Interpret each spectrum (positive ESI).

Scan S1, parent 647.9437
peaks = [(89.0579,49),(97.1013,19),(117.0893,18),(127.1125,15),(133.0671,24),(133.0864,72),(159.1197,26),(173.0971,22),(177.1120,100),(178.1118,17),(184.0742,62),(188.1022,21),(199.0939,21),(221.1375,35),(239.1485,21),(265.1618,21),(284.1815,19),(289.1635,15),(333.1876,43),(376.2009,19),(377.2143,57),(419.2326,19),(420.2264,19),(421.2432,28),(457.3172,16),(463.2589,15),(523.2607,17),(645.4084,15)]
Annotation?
Low-mass fragments fit 133.0864 C6H13O3+, 127.1125 C8H15O+, 97.1013 C7H13+. tR 7.5 min.

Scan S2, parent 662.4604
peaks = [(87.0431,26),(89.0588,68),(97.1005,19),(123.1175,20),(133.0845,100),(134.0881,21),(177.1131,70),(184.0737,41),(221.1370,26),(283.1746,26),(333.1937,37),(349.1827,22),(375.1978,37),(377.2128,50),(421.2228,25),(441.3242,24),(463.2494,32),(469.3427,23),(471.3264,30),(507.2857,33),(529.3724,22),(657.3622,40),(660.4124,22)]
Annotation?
Low-mass fragments fit 123.1175 C9H15+, 97.1005 C7H13+, 89.0588 C4H9O2+, 87.0431 C4H7O2+. tR 7.8 min.

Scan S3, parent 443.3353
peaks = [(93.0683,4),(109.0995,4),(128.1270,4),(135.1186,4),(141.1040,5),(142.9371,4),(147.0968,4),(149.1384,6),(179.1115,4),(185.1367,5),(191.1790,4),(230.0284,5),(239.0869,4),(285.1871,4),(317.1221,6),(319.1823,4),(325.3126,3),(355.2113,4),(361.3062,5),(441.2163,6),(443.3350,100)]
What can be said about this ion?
Tentative composition C23H48NaO6+. This ion alone may not settle the call. tR 6.9 min.

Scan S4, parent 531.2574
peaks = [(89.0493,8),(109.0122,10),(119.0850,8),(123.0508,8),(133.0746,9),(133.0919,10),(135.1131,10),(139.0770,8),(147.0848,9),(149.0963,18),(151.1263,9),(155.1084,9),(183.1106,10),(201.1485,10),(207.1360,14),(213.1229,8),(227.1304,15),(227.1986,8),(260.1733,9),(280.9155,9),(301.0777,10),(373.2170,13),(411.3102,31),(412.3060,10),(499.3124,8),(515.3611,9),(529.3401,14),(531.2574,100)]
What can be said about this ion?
Low-mass fragments fit 119.0850 C9H11+. tR 6.0 min.

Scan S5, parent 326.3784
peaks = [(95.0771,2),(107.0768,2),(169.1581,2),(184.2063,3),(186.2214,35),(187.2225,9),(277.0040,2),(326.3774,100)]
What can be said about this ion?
Likely Didecyl-dimethylammonium, CCCCCCCCCC[N+](C)(C)CCCCCCCCCC or a close isomer (C22H48N, [M]+). Class: Organonitrogen compounds. This scan alone may not settle the call. Confidence 0.77. tR 6.7 min.
Ranked candidates for C22H48N [M]+: 27% Didecyl-dimethylammonium, CCCCCCCCCC[N+](C)(C)CCCCCCCCCC; 73% something else

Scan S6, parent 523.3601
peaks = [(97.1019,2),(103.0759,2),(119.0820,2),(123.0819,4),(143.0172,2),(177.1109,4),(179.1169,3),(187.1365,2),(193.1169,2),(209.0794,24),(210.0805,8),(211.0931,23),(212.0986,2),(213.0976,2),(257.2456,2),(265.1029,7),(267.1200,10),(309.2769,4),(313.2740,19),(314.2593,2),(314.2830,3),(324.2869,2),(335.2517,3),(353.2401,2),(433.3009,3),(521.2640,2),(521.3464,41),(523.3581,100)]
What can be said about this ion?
Composition C28H52NaO7+; not identified further. Class: Glycerolipids. Confidence 1.00. tR 7.7 min.

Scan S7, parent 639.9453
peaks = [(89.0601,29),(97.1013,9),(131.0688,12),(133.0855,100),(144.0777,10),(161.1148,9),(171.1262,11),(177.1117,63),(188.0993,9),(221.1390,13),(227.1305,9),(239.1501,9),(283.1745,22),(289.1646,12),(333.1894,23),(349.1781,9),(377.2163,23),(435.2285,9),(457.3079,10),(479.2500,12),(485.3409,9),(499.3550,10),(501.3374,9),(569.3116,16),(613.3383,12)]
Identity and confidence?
Low-mass fragments fit 97.1013 C7H13+, 89.0601 C4H9O2+. tR 7.8 min.

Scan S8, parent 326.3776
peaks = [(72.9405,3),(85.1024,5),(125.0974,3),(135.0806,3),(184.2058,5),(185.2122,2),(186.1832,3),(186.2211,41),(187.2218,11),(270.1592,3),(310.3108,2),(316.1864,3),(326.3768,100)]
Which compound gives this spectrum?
[M]+ of C22H48N; a weak lead is Didecyl-dimethylammonium, CCCCCCCCCC[N+](C)(C)CCCCCCCCCC or something close to it. Class: Organonitrogen compounds. Confidence 0.60. tR 6.8 min.
Ranked candidates for C22H48N [M]+: 39% Didecyl-dimethylammonium, CCCCCCCCCC[N+](C)(C)CCCCCCCCCC; 61% something else

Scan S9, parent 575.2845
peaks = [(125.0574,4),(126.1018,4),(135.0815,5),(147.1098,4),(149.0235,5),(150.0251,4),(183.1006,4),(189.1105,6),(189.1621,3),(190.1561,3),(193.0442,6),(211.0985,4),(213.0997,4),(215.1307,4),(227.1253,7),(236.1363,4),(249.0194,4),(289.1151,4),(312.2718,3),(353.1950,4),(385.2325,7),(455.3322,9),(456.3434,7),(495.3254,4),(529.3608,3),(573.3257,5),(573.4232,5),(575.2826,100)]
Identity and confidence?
Tentative composition C29H44NaO10+. This scan alone may not settle the call. tR 6.0 min.

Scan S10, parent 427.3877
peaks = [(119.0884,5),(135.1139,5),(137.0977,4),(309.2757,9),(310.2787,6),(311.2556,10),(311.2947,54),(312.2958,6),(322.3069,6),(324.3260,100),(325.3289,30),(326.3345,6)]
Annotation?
Likely formula C25H50N2O3 ([M+H]+, ion C25H51N2O3+). This scan alone may not settle the call. Confidence 0.75. tR 6.9 min.
Ranked candidates for C25H50N2O3 [M+H]+: 36% carboxymethyl-dimethyl-[3-(octadecanoylamino)propyl]azanium, CCCCCCCCCCCCCCCCCC(=O)NCCC[N+](C)(C)CC(=O)[O-]; 9% CC(C)CCCCCCCCCCCCCCC(=O)NCCC[N+](C)(C)CC(=O)[O-]; 55% something else

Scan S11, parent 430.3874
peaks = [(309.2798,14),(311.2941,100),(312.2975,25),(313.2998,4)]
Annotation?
Tentative composition C25H52NO4+. This scan alone may not settle the call. Confidence 0.57. tR 6.8 min.

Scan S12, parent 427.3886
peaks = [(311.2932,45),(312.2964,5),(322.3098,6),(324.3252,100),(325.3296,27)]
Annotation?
[M+H]+ of C25H50N2O3; a weak lead is carboxymethyl-dimethyl-[3-(octadecanoylamino)propyl]azanium, CCCCCCCCCCCCCCCCCC(=O)NCCC[N+](C)(C)CC(=O)[O-] or something close to it. Confidence 0.50. tR 6.9 min.
Ranked candidates for C25H50N2O3 [M+H]+: 50% carboxymethyl-dimethyl-[3-(octadecanoylamino)propyl]azanium, CCCCCCCCCCCCCCCCCC(=O)NCCC[N+](C)(C)CC(=O)[O-]; 50% something else

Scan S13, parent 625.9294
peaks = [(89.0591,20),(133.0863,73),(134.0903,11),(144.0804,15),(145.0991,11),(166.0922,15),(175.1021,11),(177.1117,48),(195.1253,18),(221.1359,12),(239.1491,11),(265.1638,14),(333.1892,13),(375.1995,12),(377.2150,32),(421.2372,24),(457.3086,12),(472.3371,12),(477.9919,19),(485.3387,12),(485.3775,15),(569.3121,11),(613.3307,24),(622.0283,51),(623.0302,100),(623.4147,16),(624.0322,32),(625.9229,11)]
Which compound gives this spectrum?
Low-mass fragments fit 144.0804 C10H10N+, 133.0863 C6H13O3+, 89.0591 C4H9O2+. tR 7.5 min.

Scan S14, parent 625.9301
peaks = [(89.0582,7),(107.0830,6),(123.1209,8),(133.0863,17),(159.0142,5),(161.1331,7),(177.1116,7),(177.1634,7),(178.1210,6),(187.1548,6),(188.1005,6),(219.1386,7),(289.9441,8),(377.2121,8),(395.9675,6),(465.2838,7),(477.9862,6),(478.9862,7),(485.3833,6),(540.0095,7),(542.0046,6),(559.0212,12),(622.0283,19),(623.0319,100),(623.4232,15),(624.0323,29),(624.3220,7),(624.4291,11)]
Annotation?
Low-mass fragments fit 161.1331 C12H17+, 133.0863 C6H13O3+. tR 7.5 min.

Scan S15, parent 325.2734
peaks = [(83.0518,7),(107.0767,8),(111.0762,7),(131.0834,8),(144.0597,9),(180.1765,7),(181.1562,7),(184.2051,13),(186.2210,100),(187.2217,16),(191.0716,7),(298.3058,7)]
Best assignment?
Tentative composition C20H37O3+. The call may need more than this one scan. Some main peaks are unassigned, so the spectrum may be mixed. tR 6.9 min.

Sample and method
Source: Homo sapiens
Mass spectrometer: maXis
Preparation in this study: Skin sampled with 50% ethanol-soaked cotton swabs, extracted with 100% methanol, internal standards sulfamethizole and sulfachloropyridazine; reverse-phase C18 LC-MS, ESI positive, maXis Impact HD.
Sample metadata: extract: methanol 100%; treatment: immunosuppressant therapy after organ transplant; side: Right; clinical group: transplant recipients, chronic illness; time: clinic visit; material: hand skin swab; method: reverse phase C18, ESI positive, maXis Impact HD
Dataset: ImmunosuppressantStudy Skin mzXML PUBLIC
